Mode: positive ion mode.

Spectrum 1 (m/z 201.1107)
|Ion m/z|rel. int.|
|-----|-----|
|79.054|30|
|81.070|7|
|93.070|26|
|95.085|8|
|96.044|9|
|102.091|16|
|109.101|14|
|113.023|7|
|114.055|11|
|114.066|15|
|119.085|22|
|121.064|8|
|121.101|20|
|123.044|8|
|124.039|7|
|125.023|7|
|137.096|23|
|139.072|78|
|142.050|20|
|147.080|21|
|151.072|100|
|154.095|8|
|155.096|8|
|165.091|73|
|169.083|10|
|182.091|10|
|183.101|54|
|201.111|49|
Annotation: C10H17O4+; most likely C10H16O4 as [M+H]+. No structure assigned. Retention 25 s.
Fragment ions: 79.054 = C6H7+; 81.070 = C6H9+; 93.070 = C7H9+; 95.085 = C7H11+; 109.101 = C8H13+ loss of C2H4O4; 113.023 = C5H5O3+ loss of C5H12O; 119.085 = C9H11+ loss of CH6O4; 121.064 = C8H9O+ loss of C2H8O3; 121.101 = C9H13+ loss of CH4O4; 123.044 = C7H7O2+ loss of C3H10O2; 137.096 = C9H13O+ loss of CH2O2 + H2O; 147.080 = C10H11O+ loss of 3 H2O; 165.091 = C10H13O2+ loss of 2 H2O; 183.101 = C10H15O3+ loss of H2O; 201.111 = C10H17O4+ precursor

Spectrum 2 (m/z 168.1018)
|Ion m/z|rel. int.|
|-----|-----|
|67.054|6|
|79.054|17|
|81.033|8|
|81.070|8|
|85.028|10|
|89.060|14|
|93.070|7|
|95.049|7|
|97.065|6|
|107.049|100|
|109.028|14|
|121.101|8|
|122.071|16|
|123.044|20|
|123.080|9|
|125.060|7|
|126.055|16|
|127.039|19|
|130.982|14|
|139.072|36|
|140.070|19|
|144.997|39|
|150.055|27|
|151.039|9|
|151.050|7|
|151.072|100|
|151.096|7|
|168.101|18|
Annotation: Composition C9H14NO2+; not identified further. Retention 25 s.

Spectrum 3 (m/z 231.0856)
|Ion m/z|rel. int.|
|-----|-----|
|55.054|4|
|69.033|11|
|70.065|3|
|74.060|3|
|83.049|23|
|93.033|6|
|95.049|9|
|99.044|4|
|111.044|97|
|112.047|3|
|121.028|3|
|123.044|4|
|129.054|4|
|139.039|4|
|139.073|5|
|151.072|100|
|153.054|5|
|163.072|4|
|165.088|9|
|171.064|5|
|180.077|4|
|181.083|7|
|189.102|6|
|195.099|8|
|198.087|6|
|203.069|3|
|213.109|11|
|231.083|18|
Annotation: Best ion formula, uncertain: C10H15O6+. Retention 26 s.
Fragment ions: 69.033 = C4H5O+; 83.049 = C5H7O+; 93.033 = C6H5O+; 95.049 = C6H7O+; 99.044 = C5H7O2+; 111.044 = C6H7O2+; 123.044 = C7H7O2+; 129.054 = C6H9O3+; 153.054 = C8H9O3+ loss of C2H6O3; 171.064 = C8H11O4+ loss of C2H4O2; 231.083 = C10H15O6+ precursor

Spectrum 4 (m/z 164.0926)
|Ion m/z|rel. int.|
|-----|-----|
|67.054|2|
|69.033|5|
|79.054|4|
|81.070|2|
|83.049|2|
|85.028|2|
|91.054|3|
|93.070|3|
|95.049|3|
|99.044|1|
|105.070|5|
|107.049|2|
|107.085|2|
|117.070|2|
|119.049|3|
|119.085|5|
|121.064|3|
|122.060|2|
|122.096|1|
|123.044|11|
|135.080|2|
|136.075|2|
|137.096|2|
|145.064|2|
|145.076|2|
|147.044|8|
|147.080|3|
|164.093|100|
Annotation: By mass alone: 136.075 C8H10NO+, 135.080 C9H11O+, 122.096 C8H12N+, 122.060 C7H8NO+, 121.064 C8H9O+, 119.085 C9H11+, 117.070 C9H9+, 107.085 C8H11+, 107.049 C7H7O+, 105.070 C8H9+, 95.049 C6H7O+, 93.070 C7H9+, 91.054 C7H7+. Retention 26 s.

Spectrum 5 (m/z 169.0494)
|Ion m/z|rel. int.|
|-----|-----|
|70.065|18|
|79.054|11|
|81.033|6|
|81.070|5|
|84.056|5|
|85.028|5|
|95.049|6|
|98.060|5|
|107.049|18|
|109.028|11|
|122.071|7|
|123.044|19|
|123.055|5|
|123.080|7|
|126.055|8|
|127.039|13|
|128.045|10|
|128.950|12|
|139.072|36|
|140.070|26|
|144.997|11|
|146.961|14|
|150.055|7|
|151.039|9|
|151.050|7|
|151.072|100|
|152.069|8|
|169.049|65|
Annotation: Precursor loses C2H2O to 127.039, CH2O2 to 123.044, C2H4O2 to 109.028. By mass alone: 127.039 C6H7O3+, 123.044 C7H7O2+, 109.028 C6H5O2+, 107.049 C7H7O+, 95.049 C6H7O+, 85.028 C4H5O2+, 81.033 C5H5O+, 79.054 C6H7+. Retention 27 s.

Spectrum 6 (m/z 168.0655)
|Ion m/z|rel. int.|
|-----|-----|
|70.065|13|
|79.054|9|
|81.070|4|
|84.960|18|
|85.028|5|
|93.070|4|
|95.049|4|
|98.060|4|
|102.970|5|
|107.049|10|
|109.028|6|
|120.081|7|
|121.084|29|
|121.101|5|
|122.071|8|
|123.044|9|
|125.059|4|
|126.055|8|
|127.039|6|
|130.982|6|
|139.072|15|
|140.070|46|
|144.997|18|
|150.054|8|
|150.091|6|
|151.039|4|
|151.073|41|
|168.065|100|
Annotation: Best ion formula, uncertain: C8H10NO3+. Retention 28 s.

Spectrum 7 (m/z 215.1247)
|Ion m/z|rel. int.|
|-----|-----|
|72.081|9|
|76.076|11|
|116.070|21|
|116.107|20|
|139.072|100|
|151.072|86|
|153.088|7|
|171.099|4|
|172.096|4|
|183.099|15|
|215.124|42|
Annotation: [M+H]+ of C7H14N6O2; best candidate, uncertain: 2-N,4-N-bis(methoxymethyl)-1,3,5-triazine-2,4,6-triamine, COCNc1nc(N)nc(NCOC)n1. Likely class: Triazines. Retention 28 s.
Chance of each structure for C7H14N6O2 [M+H]+: 2-N,4-N-bis(methoxymethyl)-1,3,5-triazine-2,4,6-triamine, COCNc1nc(N)nc(NCOC)n1 67%; 2-N,2-N-bis(methoxymethyl)-1,3,5-triazine-2,4,6-triamine, COCN(COC)c1nc(N)nc(N)n1 10%; other 23%
Fragment ions: 72.081 = C4H10N+; 76.076 = C3H10NO+; 183.099 = C6H11N6O+ loss of CH4O; 215.124 = C7H15N6O2+ precursor

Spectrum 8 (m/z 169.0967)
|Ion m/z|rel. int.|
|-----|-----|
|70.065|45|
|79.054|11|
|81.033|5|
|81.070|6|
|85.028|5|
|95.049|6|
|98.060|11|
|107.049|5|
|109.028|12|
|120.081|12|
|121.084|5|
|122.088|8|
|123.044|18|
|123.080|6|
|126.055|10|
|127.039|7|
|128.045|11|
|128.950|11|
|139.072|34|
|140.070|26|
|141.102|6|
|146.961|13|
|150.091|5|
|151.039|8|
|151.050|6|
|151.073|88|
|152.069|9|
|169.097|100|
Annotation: Best ion formula, uncertain: C8H13N2O2+. Retention 29 s.

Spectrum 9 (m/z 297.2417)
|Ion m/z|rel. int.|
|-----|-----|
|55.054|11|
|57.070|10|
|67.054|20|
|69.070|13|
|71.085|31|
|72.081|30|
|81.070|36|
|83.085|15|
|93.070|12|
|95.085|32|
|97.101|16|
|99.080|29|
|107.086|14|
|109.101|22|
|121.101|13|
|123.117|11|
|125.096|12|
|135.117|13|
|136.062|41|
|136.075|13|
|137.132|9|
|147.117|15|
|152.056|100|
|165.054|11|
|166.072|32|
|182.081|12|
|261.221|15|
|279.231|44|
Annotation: Composition C18H33O3+; not identified further. Retention 29 s.
Fragment ions: 55.054 = C4H7+; 57.070 = C4H9+; 67.054 = C5H7+; 69.070 = C5H9+; 71.085 = C5H11+; 81.070 = C6H9+; 83.085 = C6H11+; 93.070 = C7H9+; 95.085 = C7H11+; 97.101 = C7H13+; 99.080 = C6H11O+; 107.086 = C8H11+; 109.101 = C8H13+; 121.101 = C9H13+; 123.117 = C9H15+; 125.096 = C8H13O+; 135.117 = C10H15+; 137.132 = C10H17+; 147.117 = C11H15+; 261.221 = C18H29O+ loss of 2 H2O; 279.231 = C18H31O2+ loss of H2O

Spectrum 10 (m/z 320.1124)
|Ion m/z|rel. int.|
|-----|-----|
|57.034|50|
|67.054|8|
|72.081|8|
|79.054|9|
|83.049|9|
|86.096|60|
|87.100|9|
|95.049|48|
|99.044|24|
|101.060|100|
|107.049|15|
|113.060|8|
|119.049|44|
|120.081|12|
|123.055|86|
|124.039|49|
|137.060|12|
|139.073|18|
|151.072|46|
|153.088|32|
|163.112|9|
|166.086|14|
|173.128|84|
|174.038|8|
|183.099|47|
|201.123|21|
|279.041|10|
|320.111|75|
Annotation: Composition C16H18NO6+; not identified further. This scan alone may not settle the call. Retention 30 s.
Fragment ions: 57.034 = C3H5O+; 67.054 = C5H7+; 72.081 = C4H10N+; 79.054 = C6H7+; 83.049 = C5H7O+; 86.096 = C5H12N+; 95.049 = C6H7O+; 99.044 = C5H7O2+; 101.060 = C5H9O2+; 107.049 = C7H7O+; 113.060 = C6H9O2+; 119.049 = C8H7O+; 120.081 = C8H10N+; 124.039 = C6H6NO2+; 137.060 = C8H9O2+; 163.112 = C11H15O+; 166.086 = C9H12NO2+; 320.111 = C16H18NO6+ precursor

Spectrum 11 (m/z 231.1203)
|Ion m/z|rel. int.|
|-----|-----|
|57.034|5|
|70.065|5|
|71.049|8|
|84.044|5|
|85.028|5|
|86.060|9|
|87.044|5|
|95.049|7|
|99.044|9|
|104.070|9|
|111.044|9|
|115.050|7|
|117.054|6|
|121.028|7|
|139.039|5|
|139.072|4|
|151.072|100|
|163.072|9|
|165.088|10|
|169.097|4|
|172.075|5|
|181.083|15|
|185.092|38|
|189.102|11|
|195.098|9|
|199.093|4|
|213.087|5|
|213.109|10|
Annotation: Precursor loses H2O to 213.109. By mass alone: 86.060 C4H8NO+, 84.044 C4H6NO+, 70.065 C4H8N+. Retention 30 s.

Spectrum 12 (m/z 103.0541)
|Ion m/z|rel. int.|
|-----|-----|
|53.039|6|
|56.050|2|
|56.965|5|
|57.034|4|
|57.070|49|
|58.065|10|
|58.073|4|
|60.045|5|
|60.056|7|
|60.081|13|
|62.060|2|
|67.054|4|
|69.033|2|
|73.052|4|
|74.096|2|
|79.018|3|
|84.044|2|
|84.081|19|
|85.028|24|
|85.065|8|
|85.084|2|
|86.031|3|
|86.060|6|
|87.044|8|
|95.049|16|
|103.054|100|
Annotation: By mass alone: 53.039 C4H5+. Retention 30 s.

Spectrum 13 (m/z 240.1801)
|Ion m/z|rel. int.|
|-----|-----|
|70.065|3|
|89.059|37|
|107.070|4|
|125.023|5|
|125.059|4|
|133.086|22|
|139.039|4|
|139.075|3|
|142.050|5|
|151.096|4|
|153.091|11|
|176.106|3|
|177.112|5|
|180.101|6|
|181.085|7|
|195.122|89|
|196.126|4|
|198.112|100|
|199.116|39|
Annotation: C10H26NO5+; most likely C10H22O5 as [M+NH4]+. No structure assigned. Much of the strong signal is not assigned to this ion. Retention 31 s.

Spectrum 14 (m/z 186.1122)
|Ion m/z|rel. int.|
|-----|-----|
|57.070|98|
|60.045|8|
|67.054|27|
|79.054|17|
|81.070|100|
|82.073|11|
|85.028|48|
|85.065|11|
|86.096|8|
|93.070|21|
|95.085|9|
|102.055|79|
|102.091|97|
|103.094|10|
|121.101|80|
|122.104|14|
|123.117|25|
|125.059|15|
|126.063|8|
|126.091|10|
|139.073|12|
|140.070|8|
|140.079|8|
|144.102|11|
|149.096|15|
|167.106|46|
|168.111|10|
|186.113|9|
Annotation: C9H16NO3+; most likely C9H15NO3 as [M+H]+. No structure assigned. Retention 31 s.
Chance of each structure for C9H15NO3 [M+H]+: CC(=O)CC(=O)NC(=O)CC(C)C (in silico) 7%; 2-methyl-N-(3-oxobutanoyl)butanamide, CCC(C)C(=O)NC(=O)CC(C)=O 6%; N-(3-oxobutanoyl)pentanamide, CCCCC(=O)NC(=O)CC(C)=O 4%; other 83%
Fragment ions: 57.070 = C4H9+; 60.045 = C2H6NO+; 67.054 = C5H7+; 79.054 = C6H7+; 81.070 = C6H9+; 85.028 = C4H5O2+; 85.065 = C5H9O+; 86.096 = C5H12N+; 93.070 = C7H9+ loss of C2H7NO3; 95.085 = C7H11+ loss of C2H5NO3; 102.055 = C4H8NO2+ loss of C5H8O; 102.091 = C5H12NO+ loss of C4H4O2; 125.059 = C7H9O2+ loss of C2H7NO; 126.091 = C7H12NO+ loss of C2H4O2; 140.070 = C7H10NO2+ loss of C2H6O; 144.102 = C7H14NO2+ loss of C2H2O; 186.113 = C9H16NO3+ precursor

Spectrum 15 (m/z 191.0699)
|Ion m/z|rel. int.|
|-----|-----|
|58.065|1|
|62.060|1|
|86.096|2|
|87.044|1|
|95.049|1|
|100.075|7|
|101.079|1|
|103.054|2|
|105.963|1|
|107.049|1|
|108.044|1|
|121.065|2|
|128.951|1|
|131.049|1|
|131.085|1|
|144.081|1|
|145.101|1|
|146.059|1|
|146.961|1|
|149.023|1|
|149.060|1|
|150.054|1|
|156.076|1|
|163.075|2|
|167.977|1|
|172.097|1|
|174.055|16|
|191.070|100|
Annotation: Best ion formula, uncertain: C11H11O3+. This scan alone may not settle the call. Retention 31 s.

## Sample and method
MS platform: Q Exactive
Sample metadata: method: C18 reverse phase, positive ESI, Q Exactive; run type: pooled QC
Title: Chemical and Genetic Fungal Diversity
